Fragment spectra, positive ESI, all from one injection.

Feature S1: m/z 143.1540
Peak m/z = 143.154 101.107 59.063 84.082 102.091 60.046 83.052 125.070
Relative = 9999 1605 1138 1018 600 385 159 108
Likely formula C8H18N2 ([M+H]+, ion C8H19N2+). (p = 0.87). tR 5.0 min.
Chance of each structure for C8H18N2 [M+H]+: 6% N,N'-di(propan-2-yl)ethene-1,2-diamine, CC(C)NC=CNC(C)C; 6% N,N'-di(propan-2-yl)ethanimidamide, CC(=NC(C)C)NC(C)C; 88% none of these
Assigned peaks: m/z 143.154 C8H19N2+ precursor; m/z 101.107 C5H13N2+ loss of C3H6; m/z 84.082 C5H10N+ loss of C3H9N

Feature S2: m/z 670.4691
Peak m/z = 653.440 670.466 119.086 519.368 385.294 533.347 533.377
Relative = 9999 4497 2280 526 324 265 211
Likely formula C40H60O7 ([M+NH4]+, ion C40H64NO7+). (p = 0.79). tR 5.4 min.
Chance of each structure for C40H60O7 [M+NH4]+: 30% CCCCCCCCCCCCCCCCCC(=O)OCC(O)C1OC(c2ccc(C)cc2)OC2COC(c3ccc(C)cc3)OC21; 3% CCCCCCCCCCCCCCCCCC(=O)OCC(O)C1OC(c2ccc(C)c(C)c2)OC2COC(c3ccccc3)OC21 (in silico); 3% CCCCCCCCCCCCCCCC(=O)OCC(O)C1OC(c2ccc(CC)cc2)OC2COC(c3ccc(CC)cc3)OC21 (in silico); 64% none of these
Assigned peaks: m/z 670.466 C40H64NO7+ precursor; m/z 653.440 C40H61O7+ loss of NH3; m/z 519.368 C31H51O6+; m/z 119.086 C9H11+

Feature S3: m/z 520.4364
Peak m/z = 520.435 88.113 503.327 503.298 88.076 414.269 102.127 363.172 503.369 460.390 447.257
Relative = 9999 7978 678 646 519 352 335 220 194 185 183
Ranked ion formulas (unconfirmed): C32H58NO4+ 0.67. Under C32H58NO4+: peaks explained: 102.127 C6H16N+, 88.113 C5H14N+, 88.076 C4H10NO+. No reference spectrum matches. tR 5.0 min.

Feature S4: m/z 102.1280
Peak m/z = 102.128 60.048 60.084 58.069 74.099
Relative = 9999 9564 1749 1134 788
Best ion formula, uncertain: C6H16N+. tR 5.0 min.

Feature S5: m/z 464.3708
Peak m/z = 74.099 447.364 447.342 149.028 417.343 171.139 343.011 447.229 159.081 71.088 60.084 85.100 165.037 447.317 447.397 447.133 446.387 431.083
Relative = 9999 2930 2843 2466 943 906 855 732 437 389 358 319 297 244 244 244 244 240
Best ion formula, uncertain: C28H50NO4+. This scan alone may not settle the call. tR 5.2 min.

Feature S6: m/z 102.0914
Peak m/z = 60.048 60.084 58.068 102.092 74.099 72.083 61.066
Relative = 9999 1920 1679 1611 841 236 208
Best ion formula, uncertain: C5H12NO+. Much of the strong signal is not assigned to this ion. tR 5.1 min.

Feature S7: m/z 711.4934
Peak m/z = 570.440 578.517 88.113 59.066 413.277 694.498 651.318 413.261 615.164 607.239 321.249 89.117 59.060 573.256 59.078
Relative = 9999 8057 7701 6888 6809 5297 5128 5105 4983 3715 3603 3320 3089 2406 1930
Low-mass fragments fit 88.113 C5H14N+, 59.060 C2H7N2+. No confident formula. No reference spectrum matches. tR 5.1 min.

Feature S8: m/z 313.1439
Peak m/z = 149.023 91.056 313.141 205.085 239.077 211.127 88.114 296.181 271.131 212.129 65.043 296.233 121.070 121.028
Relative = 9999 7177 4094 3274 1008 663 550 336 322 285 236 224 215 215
Composition C19H21O4+; not identified further. This scan alone may not settle the call. tR 5.4 min.

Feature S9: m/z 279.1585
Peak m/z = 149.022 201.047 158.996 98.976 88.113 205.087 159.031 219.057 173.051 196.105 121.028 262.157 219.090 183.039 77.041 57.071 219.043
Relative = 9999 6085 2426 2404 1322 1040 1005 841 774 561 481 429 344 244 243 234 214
Likely calcium adduct ion: CaC10H27N2O4+. (p = 0.73). tR 5.4 min.

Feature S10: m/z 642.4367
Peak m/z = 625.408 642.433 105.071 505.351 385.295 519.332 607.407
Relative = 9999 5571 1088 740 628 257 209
Best ion formula, uncertain: C38H60NO7+. (p = 0.51). tR 4.9 min.
Chance of each structure for C38H56O7 [M+NH4]+: 10% CCCCCCCCCCCCCCCC(=O)OCC(O)C1OC(c2ccc(C)cc2)OC2COC(c3ccc(C)cc3)OC21 (in silico); 90% none of these
Assigned peaks: m/z 642.433 C38H60NO7+ precursor; m/z 625.408 C38H57O7+ loss of NH3; m/z 505.351 C30H49O6+; m/z 385.295 C22H41O5+

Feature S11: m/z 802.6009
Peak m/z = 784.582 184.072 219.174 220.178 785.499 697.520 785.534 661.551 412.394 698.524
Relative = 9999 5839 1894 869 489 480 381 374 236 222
Likely formula C44H84NO9P ([M+H]+, ion C44H85NO9P+). Class: Glycerophospholipids. (p = 0.77). tR 5.2 min.
Assigned peaks: m/z 784.582 C44H83NO8P+ loss of H2O; m/z 219.174 C15H23O+; m/z 184.072 C5H15NO4P+

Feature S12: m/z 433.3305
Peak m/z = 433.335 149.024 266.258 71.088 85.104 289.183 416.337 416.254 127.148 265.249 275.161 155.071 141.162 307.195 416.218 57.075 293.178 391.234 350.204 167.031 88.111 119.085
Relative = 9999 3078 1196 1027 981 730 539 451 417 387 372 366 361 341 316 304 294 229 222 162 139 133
Low-mass fragments fit 155.071 C8H11O3+, 127.148 C9H19+. No confident formula. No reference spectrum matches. tR 4.9 min.

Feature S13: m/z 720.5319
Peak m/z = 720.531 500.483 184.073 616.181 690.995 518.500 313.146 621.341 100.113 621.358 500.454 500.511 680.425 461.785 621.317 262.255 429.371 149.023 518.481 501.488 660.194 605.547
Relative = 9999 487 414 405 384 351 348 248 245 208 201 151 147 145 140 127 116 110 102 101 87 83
Tentatively the lipid LPC 34:5 (C42H76NO7P, [M+H-H2O]+). tR 5.4 min.

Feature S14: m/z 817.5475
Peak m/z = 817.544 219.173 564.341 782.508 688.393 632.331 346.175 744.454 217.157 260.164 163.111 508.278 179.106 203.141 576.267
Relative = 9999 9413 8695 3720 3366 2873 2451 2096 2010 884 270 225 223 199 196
Likely formula C48H69N3O7 ([M+NH4]+, ion C48H73N4O7+). (p = 0.74). tR 5.2 min.
Chance of each structure for C48H69N3O7 [M+NH4]+: 12% CC(C)(C)c1cc(Cn2c(=O)n(Cc3cc(C(C)(C)C)c(O)c(C(C)(C)C)c3)c(=O)n(C(O)c3cc(C(C)(C)C)c(O)c(C(C)(C)C)c3)c2=O)cc(C(C)(C)C)c1O (in silico); 4% CC(C)(C)c1cc(Cn2c(=O)n(Cc3cc(C(C)(C)C)c(O)c(C(C)(C)C)c3)c(=O)n(Cc3cc(C(C)(C)C)c(O)c(C(C)(C)CO)c3)c2=O)cc(C(C)(C)C)c1O (in silico); 84% none of these
Assigned peaks: m/z 817.544 C48H73N4O7+ precursor; m/z 782.508 C48H68N3O6+ loss of H2O + NH3; m/z 744.454 C44H62N3O7+ loss of C4H11N; m/z 688.393 C40H54N3O7+; m/z 632.331 C36H46N3O7+; m/z 564.341 C33H46N3O5+; m/z 346.175 C18H24N3O4+; m/z 260.164 C16H22NO2+; m/z 219.173 C15H23O+

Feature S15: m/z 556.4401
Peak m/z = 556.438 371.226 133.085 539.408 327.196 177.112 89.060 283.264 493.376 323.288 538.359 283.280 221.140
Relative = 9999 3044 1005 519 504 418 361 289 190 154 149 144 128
Tentatively Octaethylene glycol monododecyl ether, CCCCCCCCCCCCOCCOCCOCCOCCOCCOCCOCCOCCO or a related isomer (C28H58O9, [M+NH4]+). Class: Organooxygen compounds. (p = 0.51). tR 5.2 min.
Chance of each structure for C28H58O9 [M+NH4]+: 41% Octaethylene glycol monododecyl ether, CCCCCCCCCCCCOCCOCCOCCOCCOCCOCCOCCOCCO; 59% none of these
Assigned peaks: m/z 556.438 C28H62NO9+ precursor; m/z 493.376 C26H53O8+ loss of C2H9NO; m/z 371.226 C16H35O9+; m/z 283.264 C18H35O2+; m/z 177.112 C8H17O4+; m/z 133.085 C6H13O3+; m/z 89.060 C4H9O2+

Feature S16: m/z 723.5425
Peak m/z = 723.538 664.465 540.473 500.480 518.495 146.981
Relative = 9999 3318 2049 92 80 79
Tentatively the lipid SM 34:2;O2 (C39H77N2O6P, [M+Na]+). (p = 0.55). tR 5.4 min.
Assigned peaks: m/z 723.538 C39H77N2NaO6P+ precursor; m/z 664.465 C36H68NNaO6P+ loss of C3H9N; m/z 540.473 C34H63NNaO2+

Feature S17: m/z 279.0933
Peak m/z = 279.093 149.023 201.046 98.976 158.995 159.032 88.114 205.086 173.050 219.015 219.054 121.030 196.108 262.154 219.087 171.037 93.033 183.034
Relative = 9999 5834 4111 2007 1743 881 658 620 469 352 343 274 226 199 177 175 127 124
Composition C18H16OP+; not identified further. tR 5.0 min.

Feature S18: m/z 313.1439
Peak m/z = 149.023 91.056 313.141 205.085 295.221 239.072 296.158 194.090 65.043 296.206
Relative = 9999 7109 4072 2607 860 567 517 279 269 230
Likely Benzyl butyl phthalate, CCCCOC(=O)c1ccccc1C(=O)OCc1ccccc1 or a close isomer (C19H20O4, [M+H]+). Class: Benzene and substituted derivatives. This scan alone may not settle the call. (p = 0.80). tR 5.1 min.
Chance of each structure for C19H20O4 [M+H]+: 80% Benzyl butyl phthalate, CCCCOC(=O)c1ccccc1C(=O)OCc1ccccc1; 20% none of these
Assigned peaks: m/z 313.141 C19H21O4+ precursor; m/z 205.085 C12H13O3+; m/z 149.023 C8H5O3+

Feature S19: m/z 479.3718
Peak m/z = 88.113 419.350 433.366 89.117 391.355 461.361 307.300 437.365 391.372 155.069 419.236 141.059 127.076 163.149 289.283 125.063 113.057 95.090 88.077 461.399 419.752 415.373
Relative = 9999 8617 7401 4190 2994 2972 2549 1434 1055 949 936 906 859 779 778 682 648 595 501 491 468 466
Neutral losses: H2O to 461.361, CH2O2 to 433.366, C2H4O2 to 419.350. Low-mass fragments fit 163.149 C12H19+. No confident formula. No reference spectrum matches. tR 5.4 min.

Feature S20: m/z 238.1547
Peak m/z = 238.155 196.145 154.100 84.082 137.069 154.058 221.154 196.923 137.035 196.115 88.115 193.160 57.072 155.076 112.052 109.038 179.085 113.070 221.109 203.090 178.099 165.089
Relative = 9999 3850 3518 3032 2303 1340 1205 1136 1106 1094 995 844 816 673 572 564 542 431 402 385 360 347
Best ion formula, uncertain: C12H20N3O2+. Another ion of the same compound would help confirm this. tR 5.1 min.

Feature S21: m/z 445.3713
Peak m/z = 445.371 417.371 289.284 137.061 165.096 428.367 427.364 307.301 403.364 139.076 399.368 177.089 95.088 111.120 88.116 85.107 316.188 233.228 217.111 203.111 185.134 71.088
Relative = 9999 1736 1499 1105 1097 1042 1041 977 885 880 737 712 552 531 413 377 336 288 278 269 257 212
Neutral losses: CH2O2 to 399.368. No confident formula. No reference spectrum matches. tR 4.9 min.

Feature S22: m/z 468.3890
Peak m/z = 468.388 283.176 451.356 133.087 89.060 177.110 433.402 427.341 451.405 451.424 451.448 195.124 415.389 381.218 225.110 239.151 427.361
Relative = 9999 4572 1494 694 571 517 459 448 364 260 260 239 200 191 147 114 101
Best ion formula, uncertain: C24H54NO7+. This spectrum alone may not be enough to confirm it. (p = 0.79). tR 5.0 min.
Chance of each structure for C24H50O7 [M+NH4]+: 11% CCCCCCCCCCOCC(C)OCC(C)OCCOCCOCCOCCO (in silico); 89% none of these
Assigned peaks: m/z 468.388 C24H54NO7+ precursor; m/z 283.176 C12H27O7+

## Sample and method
Organism or sample type: Homo sapiens
This injection: clinical group: Sudden Infant Death Syndrome; method: positive mode; material: postmortem serum
Title: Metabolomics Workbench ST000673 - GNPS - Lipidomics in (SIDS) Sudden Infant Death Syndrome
